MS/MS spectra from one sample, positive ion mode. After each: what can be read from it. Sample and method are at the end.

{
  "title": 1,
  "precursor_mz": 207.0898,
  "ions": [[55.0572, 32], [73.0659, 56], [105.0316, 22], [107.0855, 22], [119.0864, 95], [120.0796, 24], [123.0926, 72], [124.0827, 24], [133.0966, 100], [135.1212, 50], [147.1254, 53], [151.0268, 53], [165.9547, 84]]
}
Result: Precursor loses C4H8 to 151.0268. Low-mass fragments fit 133.0966 C5H13N2O2+. No confident formula. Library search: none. It comes off at 4.6 min.

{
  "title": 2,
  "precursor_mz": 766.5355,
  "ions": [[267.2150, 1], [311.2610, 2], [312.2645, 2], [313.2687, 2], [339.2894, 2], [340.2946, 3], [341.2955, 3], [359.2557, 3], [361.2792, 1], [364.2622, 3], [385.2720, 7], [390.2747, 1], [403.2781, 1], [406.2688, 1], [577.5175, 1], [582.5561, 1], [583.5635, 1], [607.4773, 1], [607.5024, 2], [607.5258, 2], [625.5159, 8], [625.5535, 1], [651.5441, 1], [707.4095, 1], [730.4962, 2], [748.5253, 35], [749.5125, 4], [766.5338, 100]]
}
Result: Precursor loses NH3 to 749.5125, H2O to 748.5253, C2H8NO4P to 625.5159. No confident formula. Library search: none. It comes off at 5.0 min.

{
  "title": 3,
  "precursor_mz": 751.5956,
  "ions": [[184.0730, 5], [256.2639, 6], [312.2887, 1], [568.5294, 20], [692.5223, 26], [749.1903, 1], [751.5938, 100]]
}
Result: A weak lead: SM 35:0;O4, C40H83N2O8P, [M+H]+. It comes off at 4.6 min.
Peak formulas, by exact mass: 751.5938 precursor; 692.5223 C37H75NO8P+ (C3H9N lost); 568.5294 C35H70NO4+ (C5H14NO4P lost); 256.2639 C16H34NO+; 184.0730 C5H15NO4P+

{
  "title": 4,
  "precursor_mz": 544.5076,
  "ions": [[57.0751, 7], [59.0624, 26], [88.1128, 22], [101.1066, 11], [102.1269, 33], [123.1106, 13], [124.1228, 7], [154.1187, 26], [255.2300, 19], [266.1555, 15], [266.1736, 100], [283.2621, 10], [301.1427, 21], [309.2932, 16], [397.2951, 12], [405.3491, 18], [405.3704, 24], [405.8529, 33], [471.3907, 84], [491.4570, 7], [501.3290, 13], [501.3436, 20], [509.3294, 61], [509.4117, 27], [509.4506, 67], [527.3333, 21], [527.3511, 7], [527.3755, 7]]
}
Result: Low-mass fragments fit 102.1269 C6H16N+, 101.1066 C5H13N2+, 88.1128 C5H14N+. No confident formula. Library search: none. It comes off at 4.7 min.

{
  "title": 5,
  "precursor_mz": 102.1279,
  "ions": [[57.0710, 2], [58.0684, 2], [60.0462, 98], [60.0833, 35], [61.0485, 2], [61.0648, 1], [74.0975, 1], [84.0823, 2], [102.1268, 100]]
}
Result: Ion formula probably C6H16N+. It comes off at 4.7 min.

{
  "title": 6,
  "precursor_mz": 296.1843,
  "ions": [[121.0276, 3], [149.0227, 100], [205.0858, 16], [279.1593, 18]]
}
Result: [M+NH4]+ of C16H22O4; probably Dibutyl phthalate, CCCCOC(=O)c1ccccc1C(=O)OCCCC or a near isomer. Likely class: Benzene and substituted derivatives. It comes off at 4.7 min.
Candidates for C16H22O4 [M+NH4]+, with the chance of each: Dibutyl phthalate, CCCCOC(=O)c1ccccc1C(=O)OCCCC, p=0.45; Diisobutyl phthalate, CC(C)COC(=O)c1ccccc1C(=O)OCC(C)C, p=0.03; none of these, p=0.52
Peak formulas, by exact mass: 279.1593 C16H23O4+ (NH3 lost); 149.0227 C8H5O3+ (C8H21NO lost)

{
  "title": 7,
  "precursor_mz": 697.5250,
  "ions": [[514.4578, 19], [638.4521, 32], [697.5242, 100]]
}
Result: Likely the lipid SM 32:1;O2 (C37H75N2O6P, [M+Na]+). It comes off at 5.0 min.
Peak formulas, by exact mass: 697.5242 precursor; 638.4521 C34H66NNaO6P+ (C3H9N lost)

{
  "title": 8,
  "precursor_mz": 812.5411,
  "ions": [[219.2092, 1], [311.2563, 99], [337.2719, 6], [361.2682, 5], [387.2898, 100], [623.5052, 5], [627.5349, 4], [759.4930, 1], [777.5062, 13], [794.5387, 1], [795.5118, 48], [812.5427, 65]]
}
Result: Ion formula probably C44H79NO10P+. It comes off at 4.7 min.
Peak formulas, by exact mass: 812.5427 precursor; 795.5118 C44H76O10P+ (NH3 lost); 777.5062 C44H74O9P+ (H2O + NH3 lost); 627.5349 C41H71O4+ (C3H8NO6P lost); 387.2898 C25H39O3+; 337.2719 C21H37O3+; 311.2563 C19H35O3+

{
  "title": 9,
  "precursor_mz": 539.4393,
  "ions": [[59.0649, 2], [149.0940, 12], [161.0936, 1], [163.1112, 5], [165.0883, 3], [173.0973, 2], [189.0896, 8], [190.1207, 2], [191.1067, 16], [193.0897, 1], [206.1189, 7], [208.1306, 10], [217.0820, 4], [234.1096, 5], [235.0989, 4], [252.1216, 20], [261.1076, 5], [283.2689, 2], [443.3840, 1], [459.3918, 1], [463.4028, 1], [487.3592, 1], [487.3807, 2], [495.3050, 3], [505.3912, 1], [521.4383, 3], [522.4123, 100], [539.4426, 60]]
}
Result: Ion formula probably C31H59N2O5+. It comes off at 5.0 min.
Peak formulas, by exact mass: 539.4426 precursor; 522.4123 C31H56NO5+ (NH3 lost); 252.1216 C13H18NO4+; 217.0820 C8H13N2O5+; 191.1067 C12H15O2+; 189.0896 C12H13O2+; 163.1112 C11H15O+

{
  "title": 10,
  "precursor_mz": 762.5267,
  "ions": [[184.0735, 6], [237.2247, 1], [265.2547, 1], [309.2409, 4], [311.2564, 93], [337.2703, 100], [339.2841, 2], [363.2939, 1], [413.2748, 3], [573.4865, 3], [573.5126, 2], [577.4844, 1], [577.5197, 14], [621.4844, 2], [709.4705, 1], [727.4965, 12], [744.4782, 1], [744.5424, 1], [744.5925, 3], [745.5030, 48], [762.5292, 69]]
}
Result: Composition C40H77NO10P+; not identified further. Likely class: Glycerophospholipids. It comes off at 4.7 min.
Peak formulas, by exact mass: 762.5292 precursor; 745.5030 C40H74O10P+ (NH3 lost); 577.5197 C37H69O4+ (C3H8NO6P lost); 311.2564 C19H35O3+; 309.2409 C19H33O3+; 184.0735 C5H15NO4P+

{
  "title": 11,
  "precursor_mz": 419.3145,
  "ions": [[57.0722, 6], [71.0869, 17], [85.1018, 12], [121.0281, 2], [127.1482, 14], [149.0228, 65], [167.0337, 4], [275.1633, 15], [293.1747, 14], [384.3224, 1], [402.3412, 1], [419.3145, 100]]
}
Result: [M+H]+ of C26H42O4; probably Diisononyl phthalate, CC(C)CCCCCCOC(=O)c1ccccc1C(=O)OCCCCCCC(C)C or a near isomer. Likely class: Benzene and substituted derivatives. It comes off at 4.7 min.
Candidates for C26H42O4 [M+H]+, with the chance of each: Diisononyl phthalate, CC(C)CCCCCCOC(=O)c1ccccc1C(=O)OCCCCCCC(C)C, p=0.76; Bis(3,5,5-trimethylhexyl) phthalate, CC(CCOC(=O)c1ccccc1C(=O)OCCC(C)CC(C)(C)C)CC(C)(C)C, p=0.08; none of these, p=0.16
Peak formulas, by exact mass: 419.3145 precursor; 293.1747 C17H25O4+ (C9H18 lost); 275.1633 C17H23O3+ (C9H20O lost); 167.0337 C8H7O4+; 149.0228 C8H5O3+; 127.1482 C9H19+; 85.1018 C6H13+

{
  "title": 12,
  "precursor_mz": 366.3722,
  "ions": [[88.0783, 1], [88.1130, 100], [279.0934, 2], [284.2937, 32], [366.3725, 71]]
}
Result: C24H48NO+; most likely C24H47NO as [M+H]+. No structure assigned. This scan alone may not settle the call. It comes off at 5.1 min.
Candidates for C24H47NO [M+H]+, with the chance of each: N-pentylnonadec-9-enamide, CCCCCCCCCC=CCCCCCCCC(=O)NCCCCC, p=0.13; none of these, p=0.87
Peak formulas, by exact mass: 366.3725 precursor; 284.2937 C18H38NO+ (C6H10 lost); 88.1130 C5H14N+

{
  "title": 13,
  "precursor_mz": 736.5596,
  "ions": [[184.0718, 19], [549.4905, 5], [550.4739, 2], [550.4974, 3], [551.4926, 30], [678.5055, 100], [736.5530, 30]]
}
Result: Ion formula probably C44H71N7NaO+. This scan alone may not settle the call. It comes off at 5.2 min.
Peak formulas, by exact mass: 736.5530 precursor; 678.5055 C42H65N5NaO+ (C2H6N2 lost); 549.4905 C36H61N4+ (C8H10N3NaO lost); 184.0718 C10H11NNaO+

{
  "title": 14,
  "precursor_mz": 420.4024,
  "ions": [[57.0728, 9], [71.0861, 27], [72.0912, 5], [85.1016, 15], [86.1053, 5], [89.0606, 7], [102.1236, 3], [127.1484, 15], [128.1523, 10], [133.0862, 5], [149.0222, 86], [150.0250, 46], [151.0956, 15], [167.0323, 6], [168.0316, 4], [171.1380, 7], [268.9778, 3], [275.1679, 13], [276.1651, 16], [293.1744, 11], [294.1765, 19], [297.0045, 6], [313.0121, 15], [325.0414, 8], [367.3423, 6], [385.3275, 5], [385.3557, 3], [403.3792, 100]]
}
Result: C24H54NO4+; most likely C24H50O4 as [M+NH4]+. No structure assigned. It comes off at 4.7 min.

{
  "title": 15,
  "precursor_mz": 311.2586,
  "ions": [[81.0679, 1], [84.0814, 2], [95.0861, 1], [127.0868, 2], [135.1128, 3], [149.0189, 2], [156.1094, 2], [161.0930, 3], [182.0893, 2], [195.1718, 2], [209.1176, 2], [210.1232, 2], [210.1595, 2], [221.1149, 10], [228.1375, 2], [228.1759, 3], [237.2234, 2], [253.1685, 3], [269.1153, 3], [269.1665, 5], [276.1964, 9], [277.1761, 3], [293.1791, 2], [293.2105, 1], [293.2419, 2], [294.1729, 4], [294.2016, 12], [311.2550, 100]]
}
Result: Low-mass fragments fit 95.0861 C7H11+, 84.0814 C5H10N+. No confident formula. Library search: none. It comes off at 5.0 min.

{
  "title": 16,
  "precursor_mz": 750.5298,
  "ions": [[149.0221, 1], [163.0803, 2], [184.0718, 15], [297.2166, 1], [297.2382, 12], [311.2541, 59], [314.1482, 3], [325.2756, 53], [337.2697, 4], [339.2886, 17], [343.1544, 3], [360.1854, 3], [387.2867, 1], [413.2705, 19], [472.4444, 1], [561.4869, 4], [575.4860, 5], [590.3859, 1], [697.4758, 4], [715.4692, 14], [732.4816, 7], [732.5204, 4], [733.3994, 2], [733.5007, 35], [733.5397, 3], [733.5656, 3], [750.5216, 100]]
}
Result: Ion formula probably C39H77NO10P+. It comes off at 4.8 min.
Peak formulas, by exact mass: 750.5216 precursor; 733.5007 C39H74O10P+ (NH3 lost); 732.5204 C39H75NO9P+ (H2O lost); 697.4758 C39H70O8P+ (2 H2O + NH3 lost); 575.4860 C33H67O7+ (C6H10NO3P lost); 561.4869 C36H65O4+ (C3H12NO6P lost); 343.1544 C20H23O5+; 339.2886 C21H39O3+; 325.2756 C23H35N+•; 184.0718 C5H15NO4P+

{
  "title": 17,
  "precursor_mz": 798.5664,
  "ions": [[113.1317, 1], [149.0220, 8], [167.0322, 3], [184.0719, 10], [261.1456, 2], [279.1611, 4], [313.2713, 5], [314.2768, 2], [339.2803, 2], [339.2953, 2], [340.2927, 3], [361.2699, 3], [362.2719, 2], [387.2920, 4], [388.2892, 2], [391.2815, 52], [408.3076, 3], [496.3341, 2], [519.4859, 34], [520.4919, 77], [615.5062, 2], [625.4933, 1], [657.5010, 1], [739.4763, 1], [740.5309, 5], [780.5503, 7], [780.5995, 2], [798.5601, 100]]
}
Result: Ion formula probably C44H81NO9P+. This scan alone may not settle the call. It comes off at 5.2 min.
Peak formulas, by exact mass: 798.5601 precursor; 780.5503 C44H79NO8P+ (H2O lost); 519.4859 C31H68O3P+; 391.2815 C24H39O4+; 313.2713 C19H37O3+; 184.0719 C5H15NO4P+; 149.0220 C8H5O3+

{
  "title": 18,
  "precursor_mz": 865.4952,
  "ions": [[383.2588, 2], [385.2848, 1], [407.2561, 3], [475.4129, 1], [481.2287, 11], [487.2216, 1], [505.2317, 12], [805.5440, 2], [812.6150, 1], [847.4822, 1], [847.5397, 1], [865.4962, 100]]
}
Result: Ion formula probably C48H75NaO10P+. It comes off at 4.7 min.
Peak formulas, by exact mass: 865.4962 precursor; 847.4822 C48H73NaO9P+ (H2O lost); 481.2287 C23H39NaO7P+; 383.2588 C25H35O3+

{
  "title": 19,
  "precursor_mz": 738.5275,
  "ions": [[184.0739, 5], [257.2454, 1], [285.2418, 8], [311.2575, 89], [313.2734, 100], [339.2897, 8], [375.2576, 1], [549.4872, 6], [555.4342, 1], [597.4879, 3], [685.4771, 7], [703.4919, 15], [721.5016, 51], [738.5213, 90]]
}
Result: Ion formula probably C38H77NO10P+. It comes off at 5.0 min.
Peak formulas, by exact mass: 738.5213 precursor; 721.5016 C38H74O10P+ (NH3 lost); 703.4919 C38H72O9P+ (H2O + NH3 lost); 685.4771 C38H70O8P+ (2 H2O + NH3 lost); 549.4872 C35H65O4+ (C3H12NO6P lost); 339.2897 C21H39O3+; 313.2734 C19H37O3+; 311.2575 C19H35O3+; 285.2418 C17H33O3+

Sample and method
Organism or sample type: Mus musculus
Method: QTOF positive mode
Material: macrophages
Treatment: adipocyte conditioned medium, palmitate + oleate
Genotype: RAGE knockout
Study: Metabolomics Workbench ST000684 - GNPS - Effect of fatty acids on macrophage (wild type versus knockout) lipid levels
